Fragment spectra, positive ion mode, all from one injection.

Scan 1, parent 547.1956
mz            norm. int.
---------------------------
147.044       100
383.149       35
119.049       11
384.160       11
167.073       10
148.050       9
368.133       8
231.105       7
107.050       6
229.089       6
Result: Best ion formula, uncertain: C31H31O9+. A better scan would help confirm this. (p = 0.69). Elutes at 4.4 min.
Fragment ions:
383.149: C22H23O6+
147.044: C9H7O2+
119.049: C8H7O+

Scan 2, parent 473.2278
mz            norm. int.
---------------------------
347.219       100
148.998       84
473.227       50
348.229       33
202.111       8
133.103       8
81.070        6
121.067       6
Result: Best ion formula, uncertain: C21H39NaO8P+. (p = 0.51). Elutes at 4.5 min.
Fragment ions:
473.227: precursor
347.219: C19H32NaO4+
148.998: C2H7NaO4P+
81.070: C6H9+
Structure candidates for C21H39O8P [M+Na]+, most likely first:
CCC=CCCCCCCCC(=O)OC(COC(=O)CCC)COP(=O)(O)OCC 0.10
other 0.90

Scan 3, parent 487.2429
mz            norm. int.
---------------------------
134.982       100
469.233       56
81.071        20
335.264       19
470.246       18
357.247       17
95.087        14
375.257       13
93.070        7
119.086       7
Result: Best ion formula, uncertain: C22H41NaO8P+. (p = 0.59). Elutes at 4.5 min.
Fragment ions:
469.233: C22H39NaO7P+ (H2O lost)
134.982: CH5NaO4P+
119.086: C9H11+
95.087: C7H11+
93.070: C7H9+
81.071: C6H9+

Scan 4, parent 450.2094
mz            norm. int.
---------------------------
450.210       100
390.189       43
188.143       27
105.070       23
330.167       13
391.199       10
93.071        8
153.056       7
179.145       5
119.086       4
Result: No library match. Formula: undetermined. Neutral losses: C2H4O2 to 390.189. Small ions: 119.086 C9H11+, 105.070 C8H9+, 93.071 C7H9+. Elutes at 4.5 min.

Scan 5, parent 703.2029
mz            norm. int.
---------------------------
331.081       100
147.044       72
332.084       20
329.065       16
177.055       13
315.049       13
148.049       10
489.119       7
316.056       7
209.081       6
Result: Best ion formula, uncertain: C37H35O14+. (p = 0.51). Elutes at 4.3 min.
Fragment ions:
489.119: C27H21O9+
331.081: C17H15O7+
329.065: C17H13O7+
315.049: C16H11O7+
209.081: C11H13O4+
177.055: C10H9O3+
147.044: C9H7O2+

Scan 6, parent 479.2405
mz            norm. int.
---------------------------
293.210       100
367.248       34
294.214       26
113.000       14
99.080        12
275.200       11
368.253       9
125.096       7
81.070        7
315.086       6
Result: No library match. Formula: undetermined. Small ions: 81.070 C6H9+. Elutes at 4.3 min.

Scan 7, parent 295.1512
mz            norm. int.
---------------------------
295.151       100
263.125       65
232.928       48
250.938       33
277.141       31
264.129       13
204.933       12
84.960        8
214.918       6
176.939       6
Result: C14H24NaO5+; most likely C14H24O5 as [M+Na]+. No structure assigned. Elutes at 4.4 min.

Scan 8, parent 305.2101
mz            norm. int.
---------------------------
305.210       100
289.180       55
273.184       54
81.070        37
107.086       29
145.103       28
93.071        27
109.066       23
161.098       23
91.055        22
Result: Composition C19H29O3+; not identified further. A better scan would help confirm this. Elutes at 4.4 min.

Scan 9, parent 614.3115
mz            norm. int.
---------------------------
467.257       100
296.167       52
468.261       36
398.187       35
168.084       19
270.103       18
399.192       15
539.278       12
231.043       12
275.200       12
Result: C29H48N3O9S+; most likely C29H47N3O9S as [M+H]+. No structure assigned. Class: Carboxylic acids and derivatives. This ion alone may not settle the call. (p = 0.81). Elutes at 4.3 min.
Fragment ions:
539.278: C27H43N2O7S+ (C2H5NO2 lost)
467.257: C24H39N2O5S+
296.167: C16H26NO2S+
275.200: C18H27O2+
270.103: C18H12N3+
168.084: C9H14NS+

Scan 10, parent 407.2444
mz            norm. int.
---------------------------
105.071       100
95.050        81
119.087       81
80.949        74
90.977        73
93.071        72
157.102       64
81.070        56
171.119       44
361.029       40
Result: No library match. Formula: undetermined. Small ions: 157.102 C12H13+, 105.071 C8H9+, 95.050 C6H7O+, 93.071 C7H9+, 81.070 C6H9+. Elutes at 4.4 min.

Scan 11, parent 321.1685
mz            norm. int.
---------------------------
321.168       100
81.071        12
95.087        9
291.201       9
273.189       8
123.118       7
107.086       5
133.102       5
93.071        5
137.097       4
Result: Composition C16H26NaO5+; not identified further. This ion alone may not settle the call. Elutes at 4.5 min.

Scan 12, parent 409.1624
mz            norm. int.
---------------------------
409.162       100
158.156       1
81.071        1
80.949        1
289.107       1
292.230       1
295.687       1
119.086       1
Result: Best ion formula, uncertain: C22H26NaO6+. Elutes at 4.4 min.

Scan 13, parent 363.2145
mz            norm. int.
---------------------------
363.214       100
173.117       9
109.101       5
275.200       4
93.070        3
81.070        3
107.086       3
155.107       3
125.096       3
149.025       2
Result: Best ion formula, uncertain: C19H32NaO5+. This ion alone may not settle the call. (p = 0.79). Elutes at 4.4 min.
Fragment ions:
363.214: precursor
275.200: C18H27O2+ (CH5NaO3 lost)
173.117: C9H17O3+
155.107: C9H15O2+
125.096: C8H13O+
109.101: C8H13+
107.086: C8H11+
93.070: C7H9+
81.070: C6H9+

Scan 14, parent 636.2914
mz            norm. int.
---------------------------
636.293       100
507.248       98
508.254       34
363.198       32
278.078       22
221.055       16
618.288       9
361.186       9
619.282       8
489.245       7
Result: C29H47N3NaO9S+; most likely C29H47N3O9S as [M+Na]+. No structure assigned. Class: Carboxylic acids and derivatives. (p = 0.86). Elutes at 4.3 min.

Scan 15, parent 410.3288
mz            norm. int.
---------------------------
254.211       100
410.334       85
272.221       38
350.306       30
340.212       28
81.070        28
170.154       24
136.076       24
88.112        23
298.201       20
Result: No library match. Formula candidates: C24H44NO4+ (70% of fragment height). Small ions: 88.112 C5H14N+, 81.070 C6H9+. Elutes at 4.2 min.

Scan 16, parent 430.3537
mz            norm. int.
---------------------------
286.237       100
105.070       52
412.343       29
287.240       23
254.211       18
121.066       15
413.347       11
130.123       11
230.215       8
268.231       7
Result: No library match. Formula candidates: C24H48NO5+ (54% of fragment height). The first would be C24H47NO5 as [M+H]+. If C24H48NO5+: main product ions: 412.343 C24H46NO4+, 286.237 C16H32NO3+, 254.211 C15H28NO2+, 130.123 C7H16NO+, 105.070 C8H9+. Neutral losses: H2O to 412.343. Elutes at 4.4 min.

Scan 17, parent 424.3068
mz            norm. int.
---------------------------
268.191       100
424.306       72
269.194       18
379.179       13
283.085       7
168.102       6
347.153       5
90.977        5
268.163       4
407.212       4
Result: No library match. Formula candidates: C24H42NO5+ (28% of fragment height). Elutes at 4.4 min.

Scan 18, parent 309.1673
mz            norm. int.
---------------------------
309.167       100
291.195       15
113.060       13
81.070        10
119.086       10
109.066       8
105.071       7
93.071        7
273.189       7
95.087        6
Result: C15H26NaO5+; most likely C15H26O5 as [M+Na]+. No structure assigned. Elutes at 4.5 min.

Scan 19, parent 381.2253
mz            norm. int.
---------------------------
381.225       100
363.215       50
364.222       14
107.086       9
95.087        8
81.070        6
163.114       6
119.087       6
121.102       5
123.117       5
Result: Best ion formula, uncertain: C19H34NaO6+. (p = 0.61). Elutes at 4.3 min.
Fragment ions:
381.225: precursor
363.215: C19H32NaO5+ (H2O lost)
123.117: C9H15+
107.086: C8H11+
95.087: C7H11+
81.070: C6H9+

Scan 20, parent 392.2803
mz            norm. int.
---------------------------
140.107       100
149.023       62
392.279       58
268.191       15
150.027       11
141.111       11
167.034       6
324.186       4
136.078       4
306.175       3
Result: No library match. Formula candidates: C23H38NO4+ (63% of fragment height). If C23H38NO4+: peaks explained: 268.191 C15H26NO3+, 167.034 C8H7O4+, 149.023 C8H5O3+, 140.107 C8H14NO+. Elutes at 4.4 min.

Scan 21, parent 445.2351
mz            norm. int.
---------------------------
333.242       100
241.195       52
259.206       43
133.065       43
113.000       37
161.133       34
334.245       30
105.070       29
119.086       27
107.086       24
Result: C22H38O7P+; most likely C22H37O7P as [M+H]+. No structure assigned. (p = 0.85). Elutes at 4.3 min.
Fragment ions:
333.242: C21H33O3+
259.206: C18H27O+
241.195: C18H25+
161.133: C12H17+
133.065: C9H9O+
119.086: C9H11+
113.000: CH6O4P+
107.086: C8H11+
105.070: C8H9+
Structure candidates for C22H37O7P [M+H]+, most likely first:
CCC=CCC=CCC=CCC=CCCCCC(=O)OCC(O)COP(=O)(O)OC (in silico) 0.08
CCC=CCC=CCC=CCC=CCCCCC(=O)OC(CO)COP(=O)(O)OC (in silico) 0.03
other 0.89

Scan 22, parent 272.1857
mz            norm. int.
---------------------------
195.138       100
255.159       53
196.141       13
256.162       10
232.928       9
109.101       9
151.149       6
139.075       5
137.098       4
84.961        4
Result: C14H26NO4+; most likely C14H22O4 as [M+NH4]+. No structure assigned. A better scan would help confirm this. (p = 0.90). Elutes at 4.2 min.
Fragment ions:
255.159: C14H23O4+ (NH3 lost)
195.138: C12H19O2+ (C2H7NO2 lost)
151.149: C11H19+
139.075: C8H11O2+
109.101: C8H13+

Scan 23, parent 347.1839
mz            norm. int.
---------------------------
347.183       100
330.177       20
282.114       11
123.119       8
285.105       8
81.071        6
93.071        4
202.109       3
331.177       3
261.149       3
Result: Composition C18H28NaO5+; not identified further. This ion alone may not settle the call. Elutes at 4.3 min.

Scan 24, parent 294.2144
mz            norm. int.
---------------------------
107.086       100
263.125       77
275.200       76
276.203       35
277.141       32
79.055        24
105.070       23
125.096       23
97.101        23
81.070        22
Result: Composition C18H29O3+; not identified further. The selected precursor is its M+1 isotope peak. (p = 0.96). Elutes at 4.4 min.

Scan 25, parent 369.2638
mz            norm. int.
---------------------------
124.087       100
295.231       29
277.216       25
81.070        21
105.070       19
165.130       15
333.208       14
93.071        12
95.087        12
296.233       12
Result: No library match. Formula: undetermined. Small ions: 105.070 C8H9+, 95.087 C7H11+, 81.070 C6H9+. Elutes at 4.5 min.

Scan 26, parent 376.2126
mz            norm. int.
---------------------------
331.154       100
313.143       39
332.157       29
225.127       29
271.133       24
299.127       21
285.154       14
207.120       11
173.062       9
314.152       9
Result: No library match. Formula: undetermined. Neutral losses: C2H7N to 331.154. Elutes at 4.4 min.

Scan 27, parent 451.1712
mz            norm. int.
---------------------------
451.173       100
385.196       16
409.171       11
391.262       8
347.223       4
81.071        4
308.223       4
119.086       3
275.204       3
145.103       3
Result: Best ion formula, uncertain: C24H28NaO7+. A better scan would help confirm this. Elutes at 4.4 min.

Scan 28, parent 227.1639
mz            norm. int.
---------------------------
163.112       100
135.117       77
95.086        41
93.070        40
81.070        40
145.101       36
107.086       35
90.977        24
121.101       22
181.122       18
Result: Tentatively the lipid FA 11:2;O ethyl ester (C13H22O3, [M+H]+). (p = 0.53). Elutes at 4.2 min.
Fragment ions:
181.122: C11H17O2+ (C2H6O lost)
163.112: C11H15O+ (C2H8O2 lost)
145.101: C11H13+ (C2H10O3 lost)
135.117: C10H15+ (C3H8O3 lost)
121.101: C9H13+
107.086: C8H11+
95.086: C7H11+
93.070: C7H9+
81.070: C6H9+

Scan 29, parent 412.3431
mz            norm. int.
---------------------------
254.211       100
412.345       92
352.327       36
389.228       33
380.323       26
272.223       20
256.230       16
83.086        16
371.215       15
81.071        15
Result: Best ion formula, uncertain: C24H46NO4+. A better scan would help confirm this. (p = 0.68). Elutes at 4.4 min.
Fragment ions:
412.345: precursor
272.223: C15H30NO3+
254.211: C15H28NO2+
83.086: C6H11+
81.071: C6H9+

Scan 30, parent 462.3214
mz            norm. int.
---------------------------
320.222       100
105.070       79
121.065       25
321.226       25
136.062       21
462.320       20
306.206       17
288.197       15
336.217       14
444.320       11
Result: Best ion formula, uncertain: C27H44NO5+. (p = 0.63). Elutes at 4.4 min.
Fragment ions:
462.320: precursor
336.217: C19H30NO4+
320.222: C19H30NO3+
306.206: C18H28NO3+
288.197: C18H26NO2+
121.065: C8H9O+
105.070: C8H9+

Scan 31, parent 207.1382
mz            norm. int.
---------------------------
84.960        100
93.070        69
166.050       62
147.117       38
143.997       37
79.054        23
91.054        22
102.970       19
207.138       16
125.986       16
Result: Composition C13H19O2+; not identified further. Some main peaks are unassigned, so the spectrum may be mixed. Elutes at 4.2 min.

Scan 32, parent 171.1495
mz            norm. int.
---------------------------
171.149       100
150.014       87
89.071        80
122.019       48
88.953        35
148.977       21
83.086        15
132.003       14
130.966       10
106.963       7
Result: Best ion formula, uncertain: C9H19N2O+. This spectrum alone may not be enough to confirm it. Some main peaks are unassigned, so the spectrum may be mixed. Elutes at 4.4 min.

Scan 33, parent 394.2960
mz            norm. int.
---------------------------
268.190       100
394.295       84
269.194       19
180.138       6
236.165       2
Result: Best ion formula, uncertain: C23H40NO4+. A better scan would help confirm this. (p = 0.80). Elutes at 4.5 min.
Fragment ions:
394.295: precursor
268.190: C15H26NO3+
180.138: C11H18NO+

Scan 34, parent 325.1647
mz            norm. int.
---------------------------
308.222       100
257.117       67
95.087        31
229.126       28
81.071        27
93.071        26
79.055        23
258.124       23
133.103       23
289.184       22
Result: C17H25O6+; most likely C17H24O6 as [M+H]+. No structure assigned. A better scan would help confirm this. (p = 0.79). Elutes at 4.5 min.
Fragment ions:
258.124: C16H18O3+•
257.117: C16H17O3+ (CH8O3 lost)
95.087: C7H11+
93.071: C7H9+
81.071: C6H9+
79.055: C6H7+

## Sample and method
Organism or sample type: Zea mays with Bacillus subtilis
Mass spectrometer: Q-Exactive
Preparation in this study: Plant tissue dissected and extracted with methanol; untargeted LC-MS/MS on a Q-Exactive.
Treatment: Bacillus subtilis inoculation
Extract: methanol
Material: corn plant tissue
Title: Corn-Bacillus Interaction V
